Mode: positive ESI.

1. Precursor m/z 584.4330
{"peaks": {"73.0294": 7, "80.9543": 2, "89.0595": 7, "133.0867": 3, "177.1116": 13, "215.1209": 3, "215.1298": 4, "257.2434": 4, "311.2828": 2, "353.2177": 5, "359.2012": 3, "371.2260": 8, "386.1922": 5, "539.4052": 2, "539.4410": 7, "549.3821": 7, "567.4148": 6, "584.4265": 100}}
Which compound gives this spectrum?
Fragments with one fitting formula: 133.0867 C6H13O3+, 89.0595 C4H9O2+, 73.0294 C3H5O2+. It comes off at 2003 s.

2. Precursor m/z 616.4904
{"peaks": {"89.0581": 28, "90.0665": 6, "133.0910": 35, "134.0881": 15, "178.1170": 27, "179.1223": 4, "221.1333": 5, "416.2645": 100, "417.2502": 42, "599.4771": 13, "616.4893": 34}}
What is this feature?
Best ion formula, uncertain: C31H68NO10+. What was isolated is the M+2 isotope of that ion. It comes off at 1985 s.

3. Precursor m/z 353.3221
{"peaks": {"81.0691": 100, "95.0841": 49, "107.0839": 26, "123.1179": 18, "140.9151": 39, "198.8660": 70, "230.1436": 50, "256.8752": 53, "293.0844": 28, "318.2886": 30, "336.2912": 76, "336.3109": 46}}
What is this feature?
Best ion formula, uncertain: C22H42NO2+. What was isolated is the M+1 isotope of that ion. It comes off at 1972 s.

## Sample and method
Source given for the study: vinegar
MS platform: Agilent 5977B,  TripleTOF5600
Material: commercial vinegar
Study: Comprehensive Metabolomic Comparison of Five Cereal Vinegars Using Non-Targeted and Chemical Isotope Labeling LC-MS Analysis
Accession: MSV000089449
